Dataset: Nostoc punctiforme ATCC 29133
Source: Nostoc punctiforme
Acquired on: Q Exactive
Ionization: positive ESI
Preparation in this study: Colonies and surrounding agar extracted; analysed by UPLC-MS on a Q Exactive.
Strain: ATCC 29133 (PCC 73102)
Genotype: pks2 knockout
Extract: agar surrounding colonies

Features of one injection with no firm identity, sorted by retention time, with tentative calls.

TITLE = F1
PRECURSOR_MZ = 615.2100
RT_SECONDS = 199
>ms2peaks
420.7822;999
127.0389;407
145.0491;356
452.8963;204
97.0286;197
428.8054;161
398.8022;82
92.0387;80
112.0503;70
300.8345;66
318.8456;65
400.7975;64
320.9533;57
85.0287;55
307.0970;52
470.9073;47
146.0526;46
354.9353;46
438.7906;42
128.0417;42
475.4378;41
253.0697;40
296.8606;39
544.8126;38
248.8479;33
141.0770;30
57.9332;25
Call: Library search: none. Formula: undetermined. Small ions: 112.0503 C4H6N3O+, 97.0286 C5H5O2+, 85.0287 C4H5O2+.

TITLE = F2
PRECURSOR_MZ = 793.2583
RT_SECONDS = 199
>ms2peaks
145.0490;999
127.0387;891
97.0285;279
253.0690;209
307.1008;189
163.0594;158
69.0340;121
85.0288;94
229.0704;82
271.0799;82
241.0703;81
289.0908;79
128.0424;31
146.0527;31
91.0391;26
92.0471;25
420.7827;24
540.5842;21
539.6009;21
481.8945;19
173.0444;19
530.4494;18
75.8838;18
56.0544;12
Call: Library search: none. Formula: undetermined. Small ions: 97.0285 C5H5O2+, 85.0288 C4H5O2+, 69.0340 C4H5O+.

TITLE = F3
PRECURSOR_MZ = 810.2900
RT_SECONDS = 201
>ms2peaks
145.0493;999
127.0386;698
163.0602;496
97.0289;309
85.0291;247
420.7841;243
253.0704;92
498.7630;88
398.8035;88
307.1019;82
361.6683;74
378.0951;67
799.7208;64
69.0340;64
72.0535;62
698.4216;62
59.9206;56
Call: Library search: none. Formula: undetermined. Small ions: 97.0289 C5H5O2+, 85.0291 C4H5O2+, 69.0340 C4H5O+.

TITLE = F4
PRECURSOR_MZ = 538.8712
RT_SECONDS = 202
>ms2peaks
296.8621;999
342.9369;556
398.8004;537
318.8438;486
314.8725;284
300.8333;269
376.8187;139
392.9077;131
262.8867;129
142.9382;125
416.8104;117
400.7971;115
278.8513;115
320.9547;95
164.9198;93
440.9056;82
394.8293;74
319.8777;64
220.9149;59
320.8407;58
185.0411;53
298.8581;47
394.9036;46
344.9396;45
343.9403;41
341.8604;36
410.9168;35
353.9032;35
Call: Reads as inorganic or metal-containing ion. (p = 0.80)

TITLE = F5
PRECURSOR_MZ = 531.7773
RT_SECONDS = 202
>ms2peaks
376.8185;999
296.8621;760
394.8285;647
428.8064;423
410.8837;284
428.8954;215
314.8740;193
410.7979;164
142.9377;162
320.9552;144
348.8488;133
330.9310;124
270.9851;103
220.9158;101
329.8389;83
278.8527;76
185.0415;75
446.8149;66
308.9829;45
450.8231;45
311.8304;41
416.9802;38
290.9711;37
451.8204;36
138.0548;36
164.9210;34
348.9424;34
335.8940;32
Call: Reads as inorganic or metal-containing ion. (p = 0.80)

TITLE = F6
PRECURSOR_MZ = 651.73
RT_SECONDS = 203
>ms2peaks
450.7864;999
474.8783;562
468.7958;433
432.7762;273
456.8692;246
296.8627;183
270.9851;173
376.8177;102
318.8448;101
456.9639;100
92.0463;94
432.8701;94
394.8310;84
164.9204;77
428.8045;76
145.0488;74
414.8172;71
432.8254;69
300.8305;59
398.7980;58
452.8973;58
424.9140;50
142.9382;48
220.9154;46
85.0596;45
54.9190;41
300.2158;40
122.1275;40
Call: Reads as inorganic or metal-containing ion. (p = 0.65)

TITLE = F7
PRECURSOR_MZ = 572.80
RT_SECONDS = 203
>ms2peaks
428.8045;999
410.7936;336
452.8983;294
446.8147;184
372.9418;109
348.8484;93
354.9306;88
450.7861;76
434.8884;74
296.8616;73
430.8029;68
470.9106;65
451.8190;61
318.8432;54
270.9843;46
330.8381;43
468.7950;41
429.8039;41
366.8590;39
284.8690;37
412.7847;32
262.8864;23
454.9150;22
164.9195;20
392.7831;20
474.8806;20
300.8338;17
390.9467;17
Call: Reads as inorganic or metal-containing ion. (p = 0.80)

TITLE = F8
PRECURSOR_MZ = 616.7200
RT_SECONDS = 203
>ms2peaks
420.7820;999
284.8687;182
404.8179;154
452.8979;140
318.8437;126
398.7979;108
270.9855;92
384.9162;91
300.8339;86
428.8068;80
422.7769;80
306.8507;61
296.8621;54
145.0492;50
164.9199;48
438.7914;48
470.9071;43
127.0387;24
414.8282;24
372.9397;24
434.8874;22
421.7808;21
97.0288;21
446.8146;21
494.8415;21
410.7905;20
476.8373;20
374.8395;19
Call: Reads as inorganic or metal-containing ion. (p = 0.80)

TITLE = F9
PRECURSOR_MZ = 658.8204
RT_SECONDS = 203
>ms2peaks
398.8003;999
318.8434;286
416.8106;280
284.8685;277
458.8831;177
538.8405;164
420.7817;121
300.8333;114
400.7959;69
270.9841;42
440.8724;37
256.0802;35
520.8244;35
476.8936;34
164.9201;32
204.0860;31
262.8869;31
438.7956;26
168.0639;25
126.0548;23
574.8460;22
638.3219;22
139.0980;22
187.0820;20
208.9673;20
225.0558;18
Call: Reads as inorganic or metal-containing ion. (p = 0.80)

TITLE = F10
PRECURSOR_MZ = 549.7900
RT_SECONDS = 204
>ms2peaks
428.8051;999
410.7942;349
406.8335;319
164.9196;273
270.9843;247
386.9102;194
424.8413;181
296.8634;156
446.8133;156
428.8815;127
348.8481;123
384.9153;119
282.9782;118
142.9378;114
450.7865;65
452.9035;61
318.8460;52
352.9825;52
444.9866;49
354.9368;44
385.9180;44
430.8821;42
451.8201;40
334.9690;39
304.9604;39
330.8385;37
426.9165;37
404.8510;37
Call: Reads as inorganic or metal-containing ion. (p = 0.80)

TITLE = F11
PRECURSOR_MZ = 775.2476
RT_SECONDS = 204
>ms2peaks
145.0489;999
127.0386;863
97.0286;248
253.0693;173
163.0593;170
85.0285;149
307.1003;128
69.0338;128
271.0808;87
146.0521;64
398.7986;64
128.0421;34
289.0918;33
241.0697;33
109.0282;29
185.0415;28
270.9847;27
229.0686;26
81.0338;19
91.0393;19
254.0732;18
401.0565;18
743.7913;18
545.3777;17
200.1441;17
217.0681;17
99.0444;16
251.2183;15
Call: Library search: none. Formula: undetermined. Small ions: 97.0286 C5H5O2+, 85.0285 C4H5O2+, 69.0338 C4H5O+.

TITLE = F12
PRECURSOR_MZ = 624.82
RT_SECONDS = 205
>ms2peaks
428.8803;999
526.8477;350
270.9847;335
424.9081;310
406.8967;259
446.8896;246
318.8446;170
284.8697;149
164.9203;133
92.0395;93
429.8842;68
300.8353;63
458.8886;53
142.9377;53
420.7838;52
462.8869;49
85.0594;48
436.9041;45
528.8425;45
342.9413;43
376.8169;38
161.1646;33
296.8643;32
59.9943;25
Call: Reads as inorganic or metal-containing ion. (p = 0.80)

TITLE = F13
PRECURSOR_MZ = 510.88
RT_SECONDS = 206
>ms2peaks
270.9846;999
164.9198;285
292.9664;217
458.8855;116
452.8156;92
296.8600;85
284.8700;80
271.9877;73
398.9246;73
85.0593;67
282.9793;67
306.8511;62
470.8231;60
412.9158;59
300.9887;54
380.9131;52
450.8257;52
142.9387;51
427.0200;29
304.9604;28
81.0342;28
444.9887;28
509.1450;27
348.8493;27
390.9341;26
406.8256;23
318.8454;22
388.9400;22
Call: Reads as inorganic or metal-containing ion. (p = 0.80)

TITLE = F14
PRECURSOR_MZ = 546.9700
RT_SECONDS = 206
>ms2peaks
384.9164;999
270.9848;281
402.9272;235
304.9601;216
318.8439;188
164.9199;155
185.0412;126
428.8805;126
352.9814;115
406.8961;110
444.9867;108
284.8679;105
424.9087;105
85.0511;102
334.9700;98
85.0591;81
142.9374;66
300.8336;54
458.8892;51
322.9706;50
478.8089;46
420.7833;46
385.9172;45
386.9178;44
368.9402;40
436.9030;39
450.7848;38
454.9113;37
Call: Reads as inorganic or metal-containing ion. (p = 0.65)

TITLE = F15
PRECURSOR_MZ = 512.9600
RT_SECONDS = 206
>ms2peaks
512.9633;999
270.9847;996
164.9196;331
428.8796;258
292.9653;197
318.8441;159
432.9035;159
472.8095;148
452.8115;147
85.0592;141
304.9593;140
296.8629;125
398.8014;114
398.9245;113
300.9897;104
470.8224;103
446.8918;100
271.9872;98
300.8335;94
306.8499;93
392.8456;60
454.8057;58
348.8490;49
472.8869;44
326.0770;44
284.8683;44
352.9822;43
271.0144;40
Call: Reads as inorganic or metal-containing ion. (p = 0.65)

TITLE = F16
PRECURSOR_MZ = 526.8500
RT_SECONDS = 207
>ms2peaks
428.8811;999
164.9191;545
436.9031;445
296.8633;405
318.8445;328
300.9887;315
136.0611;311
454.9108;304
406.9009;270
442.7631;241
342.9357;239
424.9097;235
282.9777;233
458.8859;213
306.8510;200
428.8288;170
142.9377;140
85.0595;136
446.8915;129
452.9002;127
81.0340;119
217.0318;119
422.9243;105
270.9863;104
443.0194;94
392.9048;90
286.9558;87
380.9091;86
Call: Reads as inorganic or metal-containing ion. (p = 0.65)

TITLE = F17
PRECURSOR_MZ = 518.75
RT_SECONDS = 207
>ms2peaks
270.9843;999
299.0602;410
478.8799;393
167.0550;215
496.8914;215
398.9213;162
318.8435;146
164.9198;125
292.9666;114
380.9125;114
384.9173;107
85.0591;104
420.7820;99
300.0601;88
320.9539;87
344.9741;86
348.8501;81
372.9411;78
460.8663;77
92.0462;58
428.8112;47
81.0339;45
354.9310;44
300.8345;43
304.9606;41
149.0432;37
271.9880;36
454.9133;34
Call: Reads as inorganic or metal-containing ion. (p = 0.65)

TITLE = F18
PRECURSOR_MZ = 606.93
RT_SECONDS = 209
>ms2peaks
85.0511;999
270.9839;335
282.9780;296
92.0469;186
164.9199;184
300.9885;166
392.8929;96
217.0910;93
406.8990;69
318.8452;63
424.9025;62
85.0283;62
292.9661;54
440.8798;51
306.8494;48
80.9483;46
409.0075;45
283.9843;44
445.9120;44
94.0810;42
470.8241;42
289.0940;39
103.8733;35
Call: Reads as inorganic or metal-containing ion. (p = 0.65)

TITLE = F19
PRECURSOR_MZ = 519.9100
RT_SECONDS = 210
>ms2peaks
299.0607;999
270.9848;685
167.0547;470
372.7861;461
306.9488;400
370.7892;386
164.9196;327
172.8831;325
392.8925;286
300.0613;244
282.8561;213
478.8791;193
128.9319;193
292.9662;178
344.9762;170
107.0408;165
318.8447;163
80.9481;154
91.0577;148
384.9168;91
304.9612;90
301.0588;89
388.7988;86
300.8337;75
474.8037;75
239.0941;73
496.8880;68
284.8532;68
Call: Reads as inorganic or metal-containing ion. (p = 0.65)
